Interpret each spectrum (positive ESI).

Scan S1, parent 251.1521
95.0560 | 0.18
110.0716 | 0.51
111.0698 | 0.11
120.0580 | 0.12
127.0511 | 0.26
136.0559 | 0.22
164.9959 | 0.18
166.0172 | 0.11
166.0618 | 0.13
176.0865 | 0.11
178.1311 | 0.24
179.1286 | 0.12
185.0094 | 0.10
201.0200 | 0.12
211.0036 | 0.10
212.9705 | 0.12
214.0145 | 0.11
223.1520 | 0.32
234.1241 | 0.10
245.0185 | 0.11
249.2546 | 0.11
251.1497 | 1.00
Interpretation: Tentative composition C12H19N4O2+. This scan alone may not settle the call. Much of the strong signal is not assigned to this ion. tR 0.5 min.

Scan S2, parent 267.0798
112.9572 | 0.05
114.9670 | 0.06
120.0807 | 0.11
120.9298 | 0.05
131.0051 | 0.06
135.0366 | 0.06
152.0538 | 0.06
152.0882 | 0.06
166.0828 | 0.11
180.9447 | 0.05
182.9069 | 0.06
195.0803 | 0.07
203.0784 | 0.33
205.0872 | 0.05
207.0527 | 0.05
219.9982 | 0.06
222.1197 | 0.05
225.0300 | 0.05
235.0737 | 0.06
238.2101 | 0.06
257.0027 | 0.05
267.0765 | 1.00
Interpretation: Tentative composition C10H16N2NaO3S+. This scan alone may not settle the call. tR 0.7 min.

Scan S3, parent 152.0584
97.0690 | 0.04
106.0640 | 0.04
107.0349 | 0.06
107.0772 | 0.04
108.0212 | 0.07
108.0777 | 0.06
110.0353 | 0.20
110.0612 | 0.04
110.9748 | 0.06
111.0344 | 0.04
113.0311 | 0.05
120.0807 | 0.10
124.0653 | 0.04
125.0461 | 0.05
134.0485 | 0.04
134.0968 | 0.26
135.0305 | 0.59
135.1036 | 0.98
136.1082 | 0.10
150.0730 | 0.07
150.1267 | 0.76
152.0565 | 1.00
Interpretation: Ion formula C5H6N5O+; adduct and structure open. Much of the strong signal is not assigned to this ion. tR 0.4 min.

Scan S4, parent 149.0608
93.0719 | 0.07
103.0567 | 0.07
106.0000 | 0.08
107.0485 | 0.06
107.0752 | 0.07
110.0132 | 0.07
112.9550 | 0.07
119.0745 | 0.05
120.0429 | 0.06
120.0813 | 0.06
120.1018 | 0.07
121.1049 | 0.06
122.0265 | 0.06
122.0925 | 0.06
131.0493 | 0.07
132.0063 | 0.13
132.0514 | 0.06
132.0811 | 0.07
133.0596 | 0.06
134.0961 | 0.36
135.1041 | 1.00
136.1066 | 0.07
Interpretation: Ion formula C9H9O2+; adduct and structure open. This scan alone may not settle the call. Much of the strong signal is not assigned to this ion. tR 0.7 min.

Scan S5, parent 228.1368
96.0778 | 0.04
106.0356 | 0.04
113.0350 | 0.05 [C4H5N2O2+]
113.0517 | 0.04
113.1086 | 0.15 [C6H13N2+]
128.9526 | 0.05
141.1027 | 0.42 [C7H13N2O+ (C3H5NO2 lost)]
145.9244 | 0.09
146.9390 | 0.04
146.9679 | 0.04
163.9429 | 0.09
166.9879 | 0.04
169.0949 | 0.34 [C8H13N2O2+ (C2H5NO lost)]
170.1024 | 0.05
180.9846 | 0.04
182.1297 | 0.04
186.9567 | 0.05
211.1074 | 1.00 [C10H15N2O3+ (NH3 lost)]
212.1092 | 0.19
218.0893 | 0.06
220.0865 | 0.04
224.0517 | 0.05
Interpretation: Likely formula C10H17N3O3 ([M+H]+, ion C10H18N3O3+). This scan alone may not settle the call. (p = 0.88). tR 0.9 min.
Structure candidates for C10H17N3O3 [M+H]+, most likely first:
  0.18 CC(C)CC1NC(=O)C(CC(N)=O)NC1=O
  0.07 Cordycedipeptide A, CCC(C)C1NC(=O)C(CC(N)=O)NC1=O
  0.75 something else

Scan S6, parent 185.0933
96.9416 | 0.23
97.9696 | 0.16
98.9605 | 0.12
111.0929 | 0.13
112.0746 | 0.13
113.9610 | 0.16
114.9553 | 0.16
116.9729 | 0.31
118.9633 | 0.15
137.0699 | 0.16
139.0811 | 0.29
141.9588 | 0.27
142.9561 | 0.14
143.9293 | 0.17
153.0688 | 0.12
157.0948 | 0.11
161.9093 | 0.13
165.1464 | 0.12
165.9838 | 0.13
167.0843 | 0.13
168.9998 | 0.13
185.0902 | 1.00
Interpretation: Tentative composition C8H13N2O3+. This scan alone may not settle the call. Much of the strong signal is not assigned to this ion. tR 0.4 min.

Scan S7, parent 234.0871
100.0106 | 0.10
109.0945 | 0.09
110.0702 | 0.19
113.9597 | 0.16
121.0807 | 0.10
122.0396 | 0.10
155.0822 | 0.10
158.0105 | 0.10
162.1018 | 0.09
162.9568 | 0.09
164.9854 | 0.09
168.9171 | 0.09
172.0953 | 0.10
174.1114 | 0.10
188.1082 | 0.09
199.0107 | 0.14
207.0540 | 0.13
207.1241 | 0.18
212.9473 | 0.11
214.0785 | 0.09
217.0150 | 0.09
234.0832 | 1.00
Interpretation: Tentative composition C9H13N3NaO3+. Another ion of the same compound would help confirm this. tR 0.5 min.

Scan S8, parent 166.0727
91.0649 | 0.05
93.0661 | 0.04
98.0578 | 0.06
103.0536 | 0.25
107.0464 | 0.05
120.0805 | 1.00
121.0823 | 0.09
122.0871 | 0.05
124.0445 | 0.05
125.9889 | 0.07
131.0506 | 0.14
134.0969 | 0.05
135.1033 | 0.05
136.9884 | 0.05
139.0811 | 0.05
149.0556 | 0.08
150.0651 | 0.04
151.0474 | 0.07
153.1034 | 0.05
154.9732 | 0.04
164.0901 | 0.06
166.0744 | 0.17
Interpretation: Tentative composition C6H8N5O+. The call may need more than this one scan. Much of the strong signal is not assigned to this ion. tR 0.7 min.

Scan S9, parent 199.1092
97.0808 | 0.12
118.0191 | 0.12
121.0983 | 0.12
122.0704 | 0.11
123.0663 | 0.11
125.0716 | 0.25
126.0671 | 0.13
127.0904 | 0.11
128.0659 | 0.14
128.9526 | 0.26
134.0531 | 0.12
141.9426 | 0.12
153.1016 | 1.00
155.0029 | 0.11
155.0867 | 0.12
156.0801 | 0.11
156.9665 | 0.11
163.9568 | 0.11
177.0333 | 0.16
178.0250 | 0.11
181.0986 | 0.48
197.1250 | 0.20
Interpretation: Likely formula C9H14N2O3 ([M+H]+, ion C9H15N2O3+). tR 0.6 min.

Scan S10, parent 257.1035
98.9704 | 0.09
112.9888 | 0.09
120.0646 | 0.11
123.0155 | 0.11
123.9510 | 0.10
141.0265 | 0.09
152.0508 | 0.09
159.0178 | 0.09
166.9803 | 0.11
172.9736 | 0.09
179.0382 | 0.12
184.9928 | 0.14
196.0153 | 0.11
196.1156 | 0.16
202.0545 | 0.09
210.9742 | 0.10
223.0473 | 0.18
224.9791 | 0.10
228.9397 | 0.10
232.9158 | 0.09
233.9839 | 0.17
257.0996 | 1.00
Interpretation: Tentative composition C11H14N4NaO2+. Another ion of the same compound would help confirm this. tR 0.3 min.

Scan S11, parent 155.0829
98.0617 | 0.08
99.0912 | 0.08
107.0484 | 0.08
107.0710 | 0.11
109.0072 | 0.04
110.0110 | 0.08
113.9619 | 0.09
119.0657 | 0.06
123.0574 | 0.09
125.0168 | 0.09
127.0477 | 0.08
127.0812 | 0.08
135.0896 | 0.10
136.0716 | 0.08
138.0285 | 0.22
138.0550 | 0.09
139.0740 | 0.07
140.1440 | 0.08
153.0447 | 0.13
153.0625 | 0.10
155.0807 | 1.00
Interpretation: Tentative composition C7H11N2O2+. This scan alone may not settle the call. tR 0.5 min.

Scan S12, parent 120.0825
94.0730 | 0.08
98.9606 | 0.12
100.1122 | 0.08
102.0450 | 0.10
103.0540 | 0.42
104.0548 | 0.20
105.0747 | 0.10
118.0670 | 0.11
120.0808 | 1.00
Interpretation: Ion formula C8H10N+; adduct and structure open. This scan alone may not settle the call. tR 0.7 min.

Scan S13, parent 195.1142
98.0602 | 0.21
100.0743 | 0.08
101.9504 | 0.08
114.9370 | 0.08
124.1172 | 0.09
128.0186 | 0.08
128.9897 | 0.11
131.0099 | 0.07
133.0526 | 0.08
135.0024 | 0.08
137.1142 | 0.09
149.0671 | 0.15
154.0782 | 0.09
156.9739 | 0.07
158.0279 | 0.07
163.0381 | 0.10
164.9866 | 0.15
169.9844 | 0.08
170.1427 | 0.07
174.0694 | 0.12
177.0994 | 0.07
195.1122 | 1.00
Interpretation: Tentative composition C10H15N2O2+. This scan alone may not settle the call. tR 1.0 min.

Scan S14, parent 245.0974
106.0419 | 0.06
115.9442 | 0.05
120.0827 | 0.06 [C5H14NS+]
125.0691 | 0.21 [C6H9N2O+]
131.0516 | 0.06 [C6H11OS+]
155.9887 | 0.05
159.9906 | 0.06
162.9697 | 0.07
166.0853 | 0.09 [C9H12NO2+ (CH5NOS lost)]
167.0935 | 0.05
175.0056 | 0.05
181.0961 | 1.00 [C9H13N2O2+ (CH4OS lost)]
182.0985 | 0.11
185.9908 | 0.06
189.1142 | 0.05
198.2536 | 0.05
202.9892 | 0.05
203.0743 | 0.05 [C9H15O3S+ (CH2N2 lost)]
205.0052 | 0.06
227.0905 | 0.12
243.1314 | 0.05
245.0936 | 0.10 [precursor]
Interpretation: Likely formula C10H16N2O3S ([M+H]+, ion C10H17N2O3S+). This scan alone may not settle the call. (p = 0.80). tR 0.7 min.
Structure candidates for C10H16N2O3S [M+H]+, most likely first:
  0.15 Cyclo(L-Pro-OMet), C[S+]([O-])CCC1NC(=O)C2CCCN2C1=O
  0.85 something else

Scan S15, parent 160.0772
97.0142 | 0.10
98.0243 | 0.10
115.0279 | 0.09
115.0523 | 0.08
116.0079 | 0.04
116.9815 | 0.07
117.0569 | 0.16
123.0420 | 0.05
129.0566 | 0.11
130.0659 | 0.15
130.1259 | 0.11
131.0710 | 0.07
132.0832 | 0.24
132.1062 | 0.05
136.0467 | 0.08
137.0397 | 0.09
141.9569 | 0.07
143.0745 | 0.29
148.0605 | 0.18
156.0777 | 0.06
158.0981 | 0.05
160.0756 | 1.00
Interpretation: Tentative composition C10H10NO+. tR 0.6 min.

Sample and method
Organism or sample type: Veillonella oral taxon 158
Instrument: maXis
Preparation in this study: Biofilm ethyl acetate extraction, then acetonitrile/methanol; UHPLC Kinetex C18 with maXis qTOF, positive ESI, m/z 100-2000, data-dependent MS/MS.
Material: biofilm extract
Project: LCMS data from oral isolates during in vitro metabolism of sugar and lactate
